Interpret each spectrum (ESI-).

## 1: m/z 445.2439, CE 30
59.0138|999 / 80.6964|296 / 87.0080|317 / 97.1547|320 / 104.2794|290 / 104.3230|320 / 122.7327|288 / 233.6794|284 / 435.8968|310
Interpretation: Tentative composition C22H37O9-. Much of the strong signal is not assigned to this ion. The spectrum may be mixed. Elutes at 26.8 min.

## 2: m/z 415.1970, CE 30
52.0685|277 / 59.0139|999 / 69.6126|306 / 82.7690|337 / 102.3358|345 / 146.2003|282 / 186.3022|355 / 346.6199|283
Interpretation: Ion formula C20H31O9-; adduct and structure open. This scan alone may not settle the call. Much of the strong signal is not assigned to this ion. The spectrum may be mixed. Elutes at 26.8 min.

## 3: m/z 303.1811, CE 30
59.0139|999 "C2H3O2-" / 70.0479|267 / 87.0091|331 "C3H3O3-" / 95.9048|236 / 274.1449|253 / 288.7144|234
Interpretation: Tentative composition C15H27O6-. Confidence 0.65. The spectrum may be mixed. Elutes at 26.8 min.

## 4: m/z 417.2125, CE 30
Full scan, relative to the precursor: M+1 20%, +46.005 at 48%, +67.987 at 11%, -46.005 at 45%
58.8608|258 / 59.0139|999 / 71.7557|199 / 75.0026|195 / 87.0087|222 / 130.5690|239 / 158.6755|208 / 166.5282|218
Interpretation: Tentative composition C20H33O9-. Much of the strong signal is not assigned to this ion. Elutes at 26.8 min.

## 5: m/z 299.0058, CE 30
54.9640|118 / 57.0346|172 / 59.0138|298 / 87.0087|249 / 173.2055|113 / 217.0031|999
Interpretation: No annotation. The spectrum may be mixed. Elutes at 26.8 min.

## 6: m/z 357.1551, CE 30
55.0838|416 / 59.0138|999 "C2H3O2-" / 87.0088|655 "C3H3O3-" / 95.9773|397 / 99.0444|452 "C5H7O2-" / 140.0974|418 / 143.0717|573 "C7H11O3-" / 238.7797|390 / 274.3067|401
Interpretation: Tentative composition C17H25O8-. This scan alone may not settle the call. Confidence 0.83. The spectrum may be mixed. Elutes at 26.8 min.

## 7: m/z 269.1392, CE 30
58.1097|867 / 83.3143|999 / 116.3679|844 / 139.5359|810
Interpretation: Tentative composition C14H21O5-. This scan alone may not settle the call. The spectrum may be mixed. Elutes at 26.8 min.

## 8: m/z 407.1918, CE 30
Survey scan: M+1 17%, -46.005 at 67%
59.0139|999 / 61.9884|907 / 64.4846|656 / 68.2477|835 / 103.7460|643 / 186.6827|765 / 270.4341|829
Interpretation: Ion formula C18H31O10-; adduct and structure open. This ion alone may not settle the call. Much of the strong signal is not assigned to this ion. Elutes at 26.8 min.

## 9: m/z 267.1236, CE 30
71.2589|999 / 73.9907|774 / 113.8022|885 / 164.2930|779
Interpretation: Ion formula C14H19O5-; adduct and structure open. This ion alone may not settle the call. The spectrum may be mixed. Elutes at 26.8 min.

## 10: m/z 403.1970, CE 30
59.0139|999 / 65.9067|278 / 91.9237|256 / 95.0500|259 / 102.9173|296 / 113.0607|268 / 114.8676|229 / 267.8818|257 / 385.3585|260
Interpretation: Tentative composition C19H31O9-. This scan alone may not settle the call. Much of the strong signal is not assigned to this ion. The spectrum may be mixed. Elutes at 26.8 min.

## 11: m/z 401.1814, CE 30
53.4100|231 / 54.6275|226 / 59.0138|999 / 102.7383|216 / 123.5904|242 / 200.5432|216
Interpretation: Ion formula C19H29O9-; adduct and structure open. This scan alone may not settle the call. Much of the strong signal is not assigned to this ion. The spectrum may be mixed. Elutes at 26.8 min.

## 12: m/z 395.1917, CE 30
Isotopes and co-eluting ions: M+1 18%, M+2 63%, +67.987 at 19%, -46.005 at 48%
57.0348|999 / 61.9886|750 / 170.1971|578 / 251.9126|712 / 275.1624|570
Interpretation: Tentative composition C17H31O10-. This ion alone may not settle the call. Much of the strong signal is not assigned to this ion. Elutes at 26.8 min.

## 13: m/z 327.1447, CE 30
59.0138|999 "C2H3O2-" / 78.3417|415 / 196.1354|499
Interpretation: Tentative composition C16H23O7-. This scan alone may not settle the call. Confidence 0.86. The spectrum may be mixed. Elutes at 26.8 min.

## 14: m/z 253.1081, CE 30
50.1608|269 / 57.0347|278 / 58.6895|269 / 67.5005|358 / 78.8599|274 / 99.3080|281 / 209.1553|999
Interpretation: Tentative composition C13H17O5-. This ion alone may not settle the call. The spectrum may be mixed. Elutes at 26.8 min.

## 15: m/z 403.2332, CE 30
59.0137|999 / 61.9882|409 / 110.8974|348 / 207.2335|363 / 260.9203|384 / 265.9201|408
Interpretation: Tentative composition C20H35O8-. Much of the strong signal is not assigned to this ion. The spectrum may be mixed. Elutes at 26.8 min.

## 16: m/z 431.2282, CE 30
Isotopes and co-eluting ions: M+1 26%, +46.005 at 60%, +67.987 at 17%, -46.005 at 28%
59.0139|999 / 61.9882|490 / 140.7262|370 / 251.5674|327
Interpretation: Ion formula C21H35O9-; adduct and structure open. This scan alone may not settle the call. Much of the strong signal is not assigned to this ion. Elutes at 26.9 min.

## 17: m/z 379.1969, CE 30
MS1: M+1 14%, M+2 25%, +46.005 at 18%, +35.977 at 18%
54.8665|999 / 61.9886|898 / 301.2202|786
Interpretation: Tentative composition C17H31O9-. This scan alone may not settle the call. Much of the strong signal is not assigned to this ion. Elutes at 26.9 min.

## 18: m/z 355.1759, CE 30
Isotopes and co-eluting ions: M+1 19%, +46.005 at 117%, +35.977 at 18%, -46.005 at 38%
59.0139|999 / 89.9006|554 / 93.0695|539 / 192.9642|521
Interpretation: Tentative composition C18H27O7-. Elutes at 26.9 min.

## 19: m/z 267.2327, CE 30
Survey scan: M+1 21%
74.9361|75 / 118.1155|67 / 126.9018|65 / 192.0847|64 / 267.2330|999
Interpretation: Ion formula C17H31O2-; adduct and structure open. This scan alone may not settle the call. Elutes at 26.9 min.

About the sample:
Instrument: Thermo Orbitrap ID-X Tribrid
Sample metadata: run type: pooled QC; method: negative mode lipidomics, C18; material: Worms; chromatography: Reversed phase; Thermo Accucore Vanquish C18+ UHPLC (100 x 2.1mm, 1.5um)
Project: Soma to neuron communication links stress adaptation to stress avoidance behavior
